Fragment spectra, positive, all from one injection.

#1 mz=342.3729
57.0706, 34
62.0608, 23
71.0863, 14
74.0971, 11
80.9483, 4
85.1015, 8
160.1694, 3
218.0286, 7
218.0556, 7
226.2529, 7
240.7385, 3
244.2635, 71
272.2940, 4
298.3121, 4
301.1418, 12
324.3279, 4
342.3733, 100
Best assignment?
Tentative composition C22H48NO+. (p = 0.64). Retention time: 313 s.
Peak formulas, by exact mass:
- m/z 57.0706 C4H9+
- m/z 62.0608 C2H8NO+
- m/z 71.0863 C5H11+
- m/z 74.0971 C4H12N+
- m/z 85.1015 C6H13+
- m/z 160.1694 C9H22NO+
- m/z 226.2529 C15H32N+
- m/z 244.2635 C15H34NO+
- m/z 298.3121 C19H40NO+
- m/z 342.3733 C22H48NO+ (precursor)

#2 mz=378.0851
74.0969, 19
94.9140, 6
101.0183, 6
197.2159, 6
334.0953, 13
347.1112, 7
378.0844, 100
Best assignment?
Ion formula C21H13N3NaO3+; adduct and structure open. This ion alone may not settle the call. Retention time: 282 s.

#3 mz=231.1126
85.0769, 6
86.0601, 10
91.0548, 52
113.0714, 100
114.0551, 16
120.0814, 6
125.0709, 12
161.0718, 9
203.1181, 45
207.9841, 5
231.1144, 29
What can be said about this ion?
Likely formula C13H14N2O2 ([M+H]+, ion C13H15N2O2+). (p = 0.71). Retention time: 258 s.
Peak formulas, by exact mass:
- m/z 85.0769 C4H9N2+
- m/z 86.0601 C4H8NO+
- m/z 91.0548 C7H7+
- m/z 113.0714 C5H9N2O+
- m/z 114.0551 C5H8NO2+
- m/z 120.0814 C8H10N+
- m/z 125.0709 C6H9N2O+
- m/z 161.0718 C9H9N2O+
- m/z 203.1181 C12H15N2O+
- m/z 231.1144 C13H15N2O2+ (precursor)

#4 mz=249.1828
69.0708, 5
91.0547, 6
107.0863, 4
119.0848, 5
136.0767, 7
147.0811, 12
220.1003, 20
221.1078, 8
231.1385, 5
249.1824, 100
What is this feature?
Ion formula C14H26NaO2+; adduct and structure open. This ion alone may not settle the call. Retention time: 279 s.

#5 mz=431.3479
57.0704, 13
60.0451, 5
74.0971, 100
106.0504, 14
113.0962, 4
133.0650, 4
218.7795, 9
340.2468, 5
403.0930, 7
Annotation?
Low-mass fragments fit 106.0504 C3H8NO3+, 57.0704 C4H9+. Retention time: 270 s.

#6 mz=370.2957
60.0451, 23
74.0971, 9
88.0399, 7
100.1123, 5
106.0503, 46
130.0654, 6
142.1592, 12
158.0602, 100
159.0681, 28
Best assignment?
Ion formula C21H40NO4+; adduct and structure open. Retention time: 321 s.

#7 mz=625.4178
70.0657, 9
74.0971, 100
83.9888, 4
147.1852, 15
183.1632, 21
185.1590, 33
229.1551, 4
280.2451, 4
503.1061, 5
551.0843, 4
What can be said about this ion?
Low-mass fragments fit 74.0971 C4H12N+, 70.0657 C4H8N+. Retention time: 244 s.

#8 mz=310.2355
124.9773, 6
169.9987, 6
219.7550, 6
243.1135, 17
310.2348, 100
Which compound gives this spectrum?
Ion formula C16H33NNaO3+; adduct and structure open. This ion alone may not settle the call. Retention time: 277 s.

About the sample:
Species: Bacillus subtilis
This injection: treatment: sulfamethoxazole
Dataset: ChemProp2-Xenobiotic Metabolism
Repository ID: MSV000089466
